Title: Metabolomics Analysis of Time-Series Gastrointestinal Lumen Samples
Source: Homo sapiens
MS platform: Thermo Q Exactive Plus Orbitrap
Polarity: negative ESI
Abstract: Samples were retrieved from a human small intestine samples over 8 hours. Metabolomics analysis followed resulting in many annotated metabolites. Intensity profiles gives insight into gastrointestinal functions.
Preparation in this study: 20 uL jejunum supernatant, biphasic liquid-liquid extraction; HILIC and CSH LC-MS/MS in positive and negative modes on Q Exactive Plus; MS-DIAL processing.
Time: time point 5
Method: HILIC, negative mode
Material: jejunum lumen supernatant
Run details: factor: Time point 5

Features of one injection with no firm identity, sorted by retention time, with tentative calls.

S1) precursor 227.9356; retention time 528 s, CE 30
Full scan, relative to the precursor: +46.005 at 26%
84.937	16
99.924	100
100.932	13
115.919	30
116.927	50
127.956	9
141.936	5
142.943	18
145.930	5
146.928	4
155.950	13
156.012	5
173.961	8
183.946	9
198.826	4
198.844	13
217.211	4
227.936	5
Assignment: Likely inorganic or metal-containing ion.

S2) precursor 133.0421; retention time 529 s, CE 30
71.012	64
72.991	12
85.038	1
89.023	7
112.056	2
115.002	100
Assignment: Not annotated. The spectrum may be mixed.

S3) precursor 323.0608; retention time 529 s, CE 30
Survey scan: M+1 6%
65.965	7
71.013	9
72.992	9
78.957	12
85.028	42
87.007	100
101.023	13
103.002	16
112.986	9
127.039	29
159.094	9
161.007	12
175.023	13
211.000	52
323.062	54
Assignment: Ion C11H15O11-, likely [M-H]- of C11H16O11; structure open.
Assigned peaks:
71.013 C3H3O2-
72.992 C2HO3-
85.028 C4H5O2-
87.007 C3H3O3-
101.023 C4H5O3-
103.002 C3H3O4-
112.986 C4HO4-
127.039 C6H7O3-
161.007 C5H5O6-
175.023 C6H7O6-
323.062 C11H15O11- (precursor)

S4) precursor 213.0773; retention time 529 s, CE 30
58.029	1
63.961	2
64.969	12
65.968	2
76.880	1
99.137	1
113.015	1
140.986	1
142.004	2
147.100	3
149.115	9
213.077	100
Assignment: Ranked ion formulas (unconfirmed): C7H17O5S- (60% of fragment height). Small ions: 149.115 C7H17O3-, 58.029 C2H4NO-.

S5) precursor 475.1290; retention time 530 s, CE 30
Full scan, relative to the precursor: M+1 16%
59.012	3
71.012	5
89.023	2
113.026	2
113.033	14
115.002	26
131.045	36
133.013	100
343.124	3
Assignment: Tentative composition C16H27O16-.
Assigned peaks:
71.012 C3H3O2-
115.002 C4H3O4-
133.013 C4H5O5-

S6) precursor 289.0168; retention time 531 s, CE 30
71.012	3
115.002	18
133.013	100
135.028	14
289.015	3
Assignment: Tentative composition C10H9O10-.
Assigned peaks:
115.002 C4H3O4-
133.013 C4H5O5-
289.015 C10H9O10- (precursor)
Structure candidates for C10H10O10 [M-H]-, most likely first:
O=CCC1(O)CC(=O)OC(C(=O)O)CC(=O)OOC1=O: 10%
1,4,7,10,13-pentaoxacyclopentadecane-2,5,8,11,14-pentone, O=C1COC(=O)COC(=O)COC(=O)COC(=O)CO1: 4%
not listed: 86%

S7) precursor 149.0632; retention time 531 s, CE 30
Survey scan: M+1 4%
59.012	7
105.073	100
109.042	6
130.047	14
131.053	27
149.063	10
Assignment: Tentative composition C6H13O2S-. A better scan would help confirm this.
Assigned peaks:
59.012 C2H3O2- (C4H10S lost)
105.073 C5H13S- (CO2 lost)
131.053 C6H11OS- (H2O lost)
149.063 C6H13O2S- (precursor)

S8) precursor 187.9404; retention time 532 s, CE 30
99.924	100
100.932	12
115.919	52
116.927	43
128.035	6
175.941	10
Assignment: Likely inorganic or metal-containing ion.

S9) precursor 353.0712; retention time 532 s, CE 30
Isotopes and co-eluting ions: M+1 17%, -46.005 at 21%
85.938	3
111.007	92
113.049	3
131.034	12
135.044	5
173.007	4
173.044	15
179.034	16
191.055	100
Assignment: Tentative composition C12H17O12-.
Assigned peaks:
111.007 C5H3O3-
131.034 C5H7O4-
135.044 C8H7O2-
173.044 C7H9O5-
179.034 C9H7O4-
191.055 C7H11O6-

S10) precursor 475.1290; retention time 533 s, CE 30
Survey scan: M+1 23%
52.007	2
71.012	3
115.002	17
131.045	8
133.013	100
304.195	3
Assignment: Tentative composition C16H27O16-.
Assigned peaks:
115.002 C4H3O4-
133.013 C4H5O5-

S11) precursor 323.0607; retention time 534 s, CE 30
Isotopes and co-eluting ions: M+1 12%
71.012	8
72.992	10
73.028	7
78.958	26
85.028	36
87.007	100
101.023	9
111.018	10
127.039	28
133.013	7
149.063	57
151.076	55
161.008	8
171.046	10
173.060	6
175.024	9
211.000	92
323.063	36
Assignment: Ion C11H15O11-, likely [M-H]- of C11H16O11; structure open.
Assigned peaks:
71.012 C3H3O2-
72.992 C2HO3-
73.028 C3H5O2-
85.028 C4H5O2-
87.007 C3H3O3-
101.023 C4H5O3-
127.039 C6H7O3-
133.013 C4H5O5-
161.008 C5H5O6-
175.024 C6H7O6-

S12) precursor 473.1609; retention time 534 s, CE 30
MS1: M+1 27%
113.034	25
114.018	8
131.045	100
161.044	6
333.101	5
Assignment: Small ions: 114.018 C4H4NO3-.

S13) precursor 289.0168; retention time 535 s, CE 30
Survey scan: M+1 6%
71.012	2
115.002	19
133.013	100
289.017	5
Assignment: Tentative composition C10H9O10-.
Assigned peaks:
115.002 C4H3O4-
133.013 C4H5O5-
289.017 C10H9O10- (precursor)
Structure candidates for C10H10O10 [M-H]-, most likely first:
O=CCC1(O)CC(=O)OC(C(=O)O)CC(=O)OOC1=O: 10%
1,4,7,10,13-pentaoxacyclopentadecane-2,5,8,11,14-pentone, O=C1COC(=O)COC(=O)COC(=O)COC(=O)CO1: 4%
not listed: 86%

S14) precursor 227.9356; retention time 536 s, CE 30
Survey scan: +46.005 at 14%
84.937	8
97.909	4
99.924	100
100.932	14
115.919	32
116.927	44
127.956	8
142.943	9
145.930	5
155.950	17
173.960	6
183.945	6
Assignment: Likely inorganic or metal-containing ion.

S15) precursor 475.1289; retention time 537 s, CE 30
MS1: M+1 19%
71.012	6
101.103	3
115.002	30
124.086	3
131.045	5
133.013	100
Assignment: Tentative composition C16H27O16-.
Assigned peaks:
71.012 C3H3O2-
115.002 C4H3O4-
133.013 C4H5O5-

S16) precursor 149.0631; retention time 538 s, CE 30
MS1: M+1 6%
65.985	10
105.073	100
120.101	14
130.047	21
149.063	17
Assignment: Tentative composition C6H13O2S-. A better scan would help confirm this.
Assigned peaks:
105.073 C5H13S- (CO2 lost)
149.063 C6H13O2S- (precursor)

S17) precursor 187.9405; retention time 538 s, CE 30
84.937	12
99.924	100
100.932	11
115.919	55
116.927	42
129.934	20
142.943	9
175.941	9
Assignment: Likely inorganic or metal-containing ion.

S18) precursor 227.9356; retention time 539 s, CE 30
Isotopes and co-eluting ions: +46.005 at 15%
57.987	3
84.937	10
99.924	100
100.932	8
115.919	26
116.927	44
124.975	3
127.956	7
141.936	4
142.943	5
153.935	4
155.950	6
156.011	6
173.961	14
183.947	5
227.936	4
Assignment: Likely inorganic or metal-containing ion.

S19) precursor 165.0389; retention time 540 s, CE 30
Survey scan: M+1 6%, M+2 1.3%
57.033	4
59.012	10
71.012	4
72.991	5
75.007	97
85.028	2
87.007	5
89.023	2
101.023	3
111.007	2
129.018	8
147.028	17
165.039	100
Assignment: Likely Xylonic acid, O=C(O)C(O)C(O)C(O)CO (C5H10O6, [M-H]-). Class: Organooxygen compounds.
Assigned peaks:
57.033 C3H5O-
59.012 C2H3O2- acetate or sugar cross-ring ion
71.012 C3H3O2- (C2H6O4 lost)
72.991 C2HO3- (C3H8O3 lost)
75.007 C2H3O3- (C3H6O3 lost)
87.007 C3H3O3- (C2H6O3 lost)
129.018 C5H5O4- (2 H2O lost)
147.028 C5H7O5- (H2O lost)
165.039 C5H9O6- (precursor)
Structure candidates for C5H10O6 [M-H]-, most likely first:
Xylonic acid, O=C(O)C(O)C(O)C(O)CO: 78%
not listed: 22%

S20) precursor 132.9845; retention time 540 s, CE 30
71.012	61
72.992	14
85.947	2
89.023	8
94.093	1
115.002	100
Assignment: Unknown. The spectrum may be mixed.

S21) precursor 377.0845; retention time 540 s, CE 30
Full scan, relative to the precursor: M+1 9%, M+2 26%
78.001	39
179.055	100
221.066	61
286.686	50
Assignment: Tentatively Palatinose, OCC1OC(OCC2OC(O)(CO)C(O)C2O)C(O)C(O)C1O or a related isomer (C12H22O11, [M+Cl]-).
Assigned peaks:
179.055 C6H11O6-
221.066 C8H13O7-
Structure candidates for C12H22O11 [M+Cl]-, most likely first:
Palatinose, OCC1OC(OCC2OC(O)(CO)C(O)C2O)C(O)C(O)C1O: 41%
not listed: 59%

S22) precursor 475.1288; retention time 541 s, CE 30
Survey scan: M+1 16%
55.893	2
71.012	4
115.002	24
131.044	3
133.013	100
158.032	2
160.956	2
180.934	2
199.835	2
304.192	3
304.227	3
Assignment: Tentative composition C16H27O16-.
Assigned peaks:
71.012 C3H3O2-
115.002 C4H3O4-
133.013 C4H5O5-

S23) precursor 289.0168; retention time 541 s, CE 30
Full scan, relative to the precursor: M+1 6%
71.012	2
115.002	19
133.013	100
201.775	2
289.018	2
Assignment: Tentative composition C10H9O10-.
Assigned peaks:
115.002 C4H3O4-
133.013 C4H5O5-
289.018 C10H9O10- (precursor)
Structure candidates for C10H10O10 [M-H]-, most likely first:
O=CCC1(O)CC(=O)OC(C(=O)O)CC(=O)OOC1=O: 10%
1,4,7,10,13-pentaoxacyclopentadecane-2,5,8,11,14-pentone, O=C1COC(=O)COC(=O)COC(=O)COC(=O)CO1: 4%
not listed: 86%

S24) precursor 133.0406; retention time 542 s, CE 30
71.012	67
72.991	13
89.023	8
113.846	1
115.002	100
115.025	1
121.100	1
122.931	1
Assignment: Unknown. The spectrum may be mixed.

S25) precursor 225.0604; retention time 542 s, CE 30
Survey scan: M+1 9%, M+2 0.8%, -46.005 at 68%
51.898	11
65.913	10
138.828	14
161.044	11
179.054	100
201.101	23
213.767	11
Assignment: Tentative composition C7H13O8-. Class: Organooxygen compounds.
Assigned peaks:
161.044 C6H9O5- (CH2O2 + H2O lost)
179.054 C6H11O6- (CH2O2 lost)
